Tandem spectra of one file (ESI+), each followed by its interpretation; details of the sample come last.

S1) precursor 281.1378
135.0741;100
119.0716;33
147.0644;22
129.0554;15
The ion is C15H21O5+. This scan alone may not settle the call. Some main peaks are unassigned, so the spectrum may be mixed. RT = 247 s

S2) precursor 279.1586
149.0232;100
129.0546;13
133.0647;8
Likely formula C16H22O4 ([M+H]+, ion C16H23O4+). Likely class: Benzene and substituted derivatives. RT = 252 s.
Peak formulas, by exact mass: 129.0546 = C6H9O3+ (loss of C10H14O) | 133.0647 = C9H9O+ (loss of C7H14O3) | 149.0232 = C8H5O3+ (loss of C8H18O)
Structure candidates for C16H22O4 [M+H]+, most likely first: Diisobutyl phthalate, CC(C)COC(=O)c1ccccc1C(=O)OCC(C)C (27%) | Dibutyl phthalate, CCCCOC(=O)c1ccccc1C(=O)OCCCC (7%) | Octyl hydrogen phthalate, CCCCCCCCOC(=O)c1ccccc1C(=O)O (5%) | something else (61%)

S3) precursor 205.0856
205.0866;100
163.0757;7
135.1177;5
Best ion formula, uncertain: C12H13O3+. This scan alone may not settle the call. RT = 254 s.
Peak formulas, by exact mass: 163.0757 = C10H11O2+ (loss of C2H2O) | 205.0866 = C12H13O3+ (precursor)

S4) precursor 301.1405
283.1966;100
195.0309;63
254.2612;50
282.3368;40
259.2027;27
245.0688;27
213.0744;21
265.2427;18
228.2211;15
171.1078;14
Best ion formula, uncertain: C16H22NaO4+. This scan alone may not settle the call. RT = 272 s

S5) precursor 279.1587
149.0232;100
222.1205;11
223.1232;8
Likely formula C16H22O4 ([M+H]+, ion C16H23O4+). RT = 276 s.
Peak formulas, by exact mass: 149.0232 = C8H5O3+ (loss of C8H18O)
Structure candidates for C16H22O4 [M+H]+, most likely first: Dibutyl phthalate, CCCCOC(=O)c1ccccc1C(=O)OCCCC (29%) | Diisobutyl phthalate, CC(C)COC(=O)c1ccccc1C(=O)OCC(C)C (5%) | Octyl hydrogen phthalate, CCCCCCCCOC(=O)c1ccccc1C(=O)O (4%) | something else (62%)

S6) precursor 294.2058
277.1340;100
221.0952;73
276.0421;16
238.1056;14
Best ion formula, uncertain: C17H28NO3+. Some main peaks are unassigned, so the spectrum may be mixed. RT = 284 s

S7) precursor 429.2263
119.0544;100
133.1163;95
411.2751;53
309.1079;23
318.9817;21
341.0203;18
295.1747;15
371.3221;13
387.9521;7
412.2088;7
The ion is C25H33O6+. This scan alone may not settle the call. Some main peaks are unassigned, so the spectrum may be mixed. RT = 288 s

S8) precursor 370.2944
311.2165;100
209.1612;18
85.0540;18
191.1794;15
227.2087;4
Best ion formula, uncertain: C21H40NO4+. Some main peaks are unassigned, so the spectrum may be mixed. RT = 299 s

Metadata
Source: Homo sapiens
Preparation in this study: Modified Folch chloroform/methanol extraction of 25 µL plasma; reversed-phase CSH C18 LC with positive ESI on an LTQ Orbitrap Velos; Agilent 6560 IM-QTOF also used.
Extract: modified Folch chloroform/methanol
Method: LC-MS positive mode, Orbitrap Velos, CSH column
Material: plasma
Dataset: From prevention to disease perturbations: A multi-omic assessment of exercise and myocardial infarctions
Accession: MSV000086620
